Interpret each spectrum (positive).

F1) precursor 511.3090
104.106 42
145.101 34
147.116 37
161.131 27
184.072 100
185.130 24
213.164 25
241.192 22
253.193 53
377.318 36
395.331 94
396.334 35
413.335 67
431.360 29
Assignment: Mass differences fit H3PO4 to 413.335. Small ions: 145.101 C11H13+, 104.106 C5H14NO+. Commonly read as 104.106 (choline), though other structures fit. No confident formula. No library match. Observed at 5.1 min.

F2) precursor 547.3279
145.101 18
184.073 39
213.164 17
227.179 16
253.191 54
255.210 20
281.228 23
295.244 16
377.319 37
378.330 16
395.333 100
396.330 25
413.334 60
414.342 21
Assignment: Small ions: 145.101 C11H13+. No confident formula. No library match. Observed at 5.1 min.

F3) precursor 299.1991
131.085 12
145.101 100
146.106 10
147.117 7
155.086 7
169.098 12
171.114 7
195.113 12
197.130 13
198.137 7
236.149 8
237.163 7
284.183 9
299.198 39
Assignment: Composition C20H27O2+; not identified further. This scan alone may not settle the call. Confidence 0.95. Observed at 5.1 min.
Fragment ions: 131.085 C10H11+ (loss of C10H16O2); 145.101 C11H13+ (loss of C9H14O2); 147.117 C11H15+ (loss of C9H12O2); 155.086 C12H11+ (loss of C8H16O2); 237.163 C18H21+ (loss of C2H6O2)

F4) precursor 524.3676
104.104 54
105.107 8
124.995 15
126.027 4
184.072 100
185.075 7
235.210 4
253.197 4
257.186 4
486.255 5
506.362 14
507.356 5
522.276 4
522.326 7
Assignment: Composition C26H55NO7P+; not identified further. Class: Glycerophospholipids. This scan alone may not settle the call. Confidence 0.98. Observed at 5.2 min.
Fragment ions: 184.072 C5H15NO4P+; 253.197 C19H25+; 506.362 C26H53NO6P+ (loss of H2O)

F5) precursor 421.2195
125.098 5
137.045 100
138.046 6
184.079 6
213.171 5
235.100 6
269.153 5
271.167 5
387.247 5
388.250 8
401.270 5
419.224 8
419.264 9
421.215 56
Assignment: Composition C21H34NaO7+; not identified further. This scan alone may not settle the call. Confidence 0.91. Observed at 5.2 min.
Fragment ions: 137.045 C4H9O5+; 421.215 precursor

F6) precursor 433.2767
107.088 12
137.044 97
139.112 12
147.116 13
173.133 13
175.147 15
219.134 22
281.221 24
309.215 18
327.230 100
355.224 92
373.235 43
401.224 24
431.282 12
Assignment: Small ions: 173.133 C13H17+. No confident formula. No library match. Observed at 5.2 min.

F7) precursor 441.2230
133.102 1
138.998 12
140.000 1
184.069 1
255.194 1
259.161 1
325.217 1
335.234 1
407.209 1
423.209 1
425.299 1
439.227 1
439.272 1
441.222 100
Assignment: Tentative composition C24H34NaO6+. This scan alone may not settle the call. Observed at 5.3 min.

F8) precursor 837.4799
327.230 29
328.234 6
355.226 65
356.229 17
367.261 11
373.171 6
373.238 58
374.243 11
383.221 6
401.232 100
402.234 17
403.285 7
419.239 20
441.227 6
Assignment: Tentative composition C48H69O12+. Another ion of the same compound would help confirm this. Confidence 0.71. Observed at 5.3 min.
Fragment ions: 327.230 C22H31O2+; 355.226 C23H31O3+; 367.261 C25H35O2+; 373.171 C14H29O11+; 373.238 C23H33O4+; 383.221 C24H31O4+; 401.232 C24H33O5+; 403.285 C25H39O4+; 441.227 C26H33O6+

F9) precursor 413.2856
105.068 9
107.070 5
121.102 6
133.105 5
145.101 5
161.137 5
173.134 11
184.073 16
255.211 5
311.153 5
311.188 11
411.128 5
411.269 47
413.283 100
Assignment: Small ions: 121.102 C9H13+, 107.070 C4H11O3+. No confident formula. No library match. Observed at 5.3 min.

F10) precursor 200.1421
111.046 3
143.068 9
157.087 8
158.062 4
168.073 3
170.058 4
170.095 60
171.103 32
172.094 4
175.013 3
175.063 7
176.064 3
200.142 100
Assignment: Tentative composition C14H18N+. Confidence 0.53. Observed at 5.3 min.
Structure candidates for C14H17N [M+H]+, most likely first: 6-butan-2-yl-2-methylquinoline, CCC(C)c1ccc2nc(C)ccc2c1 0.13; 2-butan-2-yl-4-methylquinoline, CCC(C)c1cc(C)c2ccccc2n1 0.07; none of these 0.80
Fragment ions: 170.095 C12H12N+ (loss of C2H6); 200.142 precursor

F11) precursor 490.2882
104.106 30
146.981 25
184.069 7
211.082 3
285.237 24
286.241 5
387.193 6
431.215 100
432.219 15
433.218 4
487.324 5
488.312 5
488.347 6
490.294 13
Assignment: A weak lead: LPC 14:0, C22H46NO7P, [M+Na]+. Confidence 0.67. Observed at 5.4 min.
Fragment ions: 104.106 C5H14NO+; 146.981 C2H5NaO4P+; 431.215 C19H37NaO7P+ (loss of C3H9N); 490.294 precursor

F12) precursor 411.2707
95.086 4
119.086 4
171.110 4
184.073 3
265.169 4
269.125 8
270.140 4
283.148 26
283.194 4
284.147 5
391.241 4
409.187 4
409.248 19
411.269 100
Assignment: Small ions: 119.086 C9H11+, 95.086 C7H11+. No confident formula. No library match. Observed at 5.4 min.

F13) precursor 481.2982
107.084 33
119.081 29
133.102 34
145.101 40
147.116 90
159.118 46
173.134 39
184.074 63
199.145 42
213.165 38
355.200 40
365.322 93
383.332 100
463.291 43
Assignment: Mass differences fit H2O to 463.291. Small ions: 145.101 C11H13+, 133.102 C10H13+. No confident formula. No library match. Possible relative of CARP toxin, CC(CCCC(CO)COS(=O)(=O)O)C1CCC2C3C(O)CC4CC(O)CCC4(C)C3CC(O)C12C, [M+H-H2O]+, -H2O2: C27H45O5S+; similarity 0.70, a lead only. Observed at 5.4 min.

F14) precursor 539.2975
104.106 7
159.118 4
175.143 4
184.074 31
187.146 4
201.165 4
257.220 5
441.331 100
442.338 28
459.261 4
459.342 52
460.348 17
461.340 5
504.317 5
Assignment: Mass differences fit SO3 to 459.342. Small ions: 104.106 C5H14NO+. No confident formula. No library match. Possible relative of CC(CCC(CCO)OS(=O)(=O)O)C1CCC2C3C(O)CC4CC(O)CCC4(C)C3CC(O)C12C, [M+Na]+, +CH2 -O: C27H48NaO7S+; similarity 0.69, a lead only. Observed at 5.4 min.

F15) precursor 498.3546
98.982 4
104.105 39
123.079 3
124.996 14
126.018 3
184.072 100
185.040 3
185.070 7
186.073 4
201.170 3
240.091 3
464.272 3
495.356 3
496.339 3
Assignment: Tentatively 1-O-(1-hydroxyhexadecyl)-glycero-3-phosphocholine, CCCCCCCCCCCCCCCC(O)OCC(O)COP(=O)([O-])OCC[N+](C)(C)C or a related isomer (C24H52NO7P, [M+H]+). Class: Glycerophospholipids. Confidence 0.51. Observed at 5.5 min.
Structure candidates for C24H52NO7P [M+H]+, most likely first: 1-O-(1-hydroxyhexadecyl)-glycero-3-phosphocholine, CCCCCCCCCCCCCCCC(O)OCC(O)COP(=O)([O-])OCC[N+](C)(C)C 0.51; CCCCCCCCCCCCCCCCOOCC(O)COP(=O)([O-])OCC[N+](C)(C)C 0.04; none of these 0.45
Fragment ions: 184.072 C5H15NO4P+

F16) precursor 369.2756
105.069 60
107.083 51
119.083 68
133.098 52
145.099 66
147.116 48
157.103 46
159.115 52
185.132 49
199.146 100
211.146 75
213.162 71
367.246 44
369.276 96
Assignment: C25H37O2+; most likely C25H40O4 as [M+H-2H2O]+. No structure assigned. Class: Steroids and steroid derivatives. Confidence 0.79. Observed at 5.6 min.
Fragment ions: 105.069 C8H9+; 147.116 C11H15+; 159.115 C12H15+; 185.132 C14H17+ (loss of C11H20O2); 199.146 C15H19+ (loss of C10H18O2); 211.146 C16H19+ (loss of C9H18O2); 213.162 C16H21+ (loss of C9H16O2); 369.276 precursor

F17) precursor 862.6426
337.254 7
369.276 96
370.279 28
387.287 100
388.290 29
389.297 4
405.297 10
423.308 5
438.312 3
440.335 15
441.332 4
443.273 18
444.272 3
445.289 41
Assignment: Tentative composition C50H88NO10+. Another ion of the same compound would help confirm this. Confidence 0.90. Observed at 5.6 min.
Fragment ions: 337.254 C24H33O+; 369.276 C25H37O2+; 387.287 C25H39O3+; 405.297 C25H41O4+; 440.335 C25H46NO5+; 443.273 C34H35+; 445.289 C34H37+

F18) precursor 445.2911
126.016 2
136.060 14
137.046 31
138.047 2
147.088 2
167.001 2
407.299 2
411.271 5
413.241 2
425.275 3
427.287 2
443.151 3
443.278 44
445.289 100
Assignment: Tentative composition C25H42NaO5+. This scan alone may not settle the call. Observed at 5.6 min.

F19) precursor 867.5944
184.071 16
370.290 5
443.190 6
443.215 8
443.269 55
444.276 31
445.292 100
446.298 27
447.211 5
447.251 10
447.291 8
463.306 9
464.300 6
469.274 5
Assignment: Tentative composition C50H84NaO10+. Confidence 0.80. Observed at 5.6 min.

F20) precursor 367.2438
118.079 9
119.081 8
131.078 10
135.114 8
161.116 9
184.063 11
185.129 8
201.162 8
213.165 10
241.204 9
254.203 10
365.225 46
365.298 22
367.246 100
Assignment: Tentative composition C21H35O5+. Another ion of the same compound would help confirm this. Observed at 5.7 min.

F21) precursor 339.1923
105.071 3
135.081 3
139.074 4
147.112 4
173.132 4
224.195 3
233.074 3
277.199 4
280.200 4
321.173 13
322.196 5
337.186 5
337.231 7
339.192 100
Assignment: Tentative composition C20H28NaO3+. This scan alone may not settle the call. Observed at 5.7 min.

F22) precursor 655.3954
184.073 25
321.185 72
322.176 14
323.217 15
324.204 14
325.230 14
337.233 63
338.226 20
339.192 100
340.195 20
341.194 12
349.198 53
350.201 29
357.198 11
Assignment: Tentative composition C40H56NaO6+. This scan alone may not settle the call. Confidence 0.74. Observed at 5.7 min.
Fragment ions: 323.217 C17H32NaO4+; 337.233 C18H34NaO4+

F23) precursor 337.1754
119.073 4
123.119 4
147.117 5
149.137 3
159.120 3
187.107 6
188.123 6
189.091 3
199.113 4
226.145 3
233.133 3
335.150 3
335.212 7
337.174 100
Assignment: Composition C20H26NaO3+; not identified further. Another ion of the same compound would help confirm this. Observed at 5.8 min.

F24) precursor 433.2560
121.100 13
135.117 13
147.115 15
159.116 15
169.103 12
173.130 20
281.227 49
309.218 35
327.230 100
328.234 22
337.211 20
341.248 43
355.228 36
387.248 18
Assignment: C25H37O6+; most likely C25H36O6 as [M+H]+. No structure assigned. Confidence 0.77. Observed at 5.9 min.
Fragment ions: 121.100 C9H13+; 135.117 C10H15+; 159.116 C12H15+; 281.227 C21H29+ (loss of C4H8O6); 309.218 C22H29O+ (loss of C3H8O5); 327.230 C22H31O2+ (loss of C3H6O4); 341.248 C23H33O2+ (loss of C2H4O4); 355.228 C23H31O3+ (loss of C2H6O3)

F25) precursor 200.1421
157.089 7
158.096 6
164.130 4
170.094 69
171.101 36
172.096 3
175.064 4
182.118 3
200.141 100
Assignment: Tentative composition C14H18N+. This spectrum alone may not be enough to confirm it. Some main peaks are unassigned, so the spectrum may be mixed. Observed at 6.0 min.

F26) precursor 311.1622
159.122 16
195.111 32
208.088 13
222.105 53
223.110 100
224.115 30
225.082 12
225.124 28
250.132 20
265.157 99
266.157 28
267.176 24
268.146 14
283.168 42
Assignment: Composition C20H23O3+; not identified further. This scan alone may not settle the call. Confidence 0.97. Observed at 6.0 min.
Fragment ions: 223.110 C16H15O+ (loss of C4H8O2); 265.157 C19H21O+ (loss of CH2O2); 267.176 C19H23O+ (loss of CO2); 283.168 C19H23O2+ (loss of CO)

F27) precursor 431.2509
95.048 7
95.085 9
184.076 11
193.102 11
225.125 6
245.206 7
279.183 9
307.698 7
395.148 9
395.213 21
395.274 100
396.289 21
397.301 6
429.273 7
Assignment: Tentative composition C27H36NaO3+. Another ion of the same compound would help confirm this. Some main peaks are unassigned, so the spectrum may be mixed. Observed at 6.2 min.

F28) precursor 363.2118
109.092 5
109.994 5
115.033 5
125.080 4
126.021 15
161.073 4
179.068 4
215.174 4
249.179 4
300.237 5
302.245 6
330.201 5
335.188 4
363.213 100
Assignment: Composition C19H32NaO5+; not identified further. Another ion of the same compound would help confirm this. Observed at 6.4 min.

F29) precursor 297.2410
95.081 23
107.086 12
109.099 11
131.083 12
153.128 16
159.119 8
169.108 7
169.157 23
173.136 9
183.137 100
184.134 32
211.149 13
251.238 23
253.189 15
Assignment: Tentative composition C18H33O3+. Confidence 0.84. Observed at 6.4 min.
Fragment ions: 107.086 C8H11+ (loss of C10H22O3); 109.099 C8H13+ (loss of C10H20O3); 153.128 C10H17O+ (loss of C8H16O2); 169.157 C11H21O+ (loss of C7H12O2); 183.137 C11H19O2+ (loss of C7H14O); 251.238 C17H31O+ (loss of CH2O2)

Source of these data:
Source given for the study: animalia
Instrument: maXis
Preparation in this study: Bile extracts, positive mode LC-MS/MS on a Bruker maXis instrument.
Material: bile
Method: positive mode LC-MS/MS, maXis
Dataset: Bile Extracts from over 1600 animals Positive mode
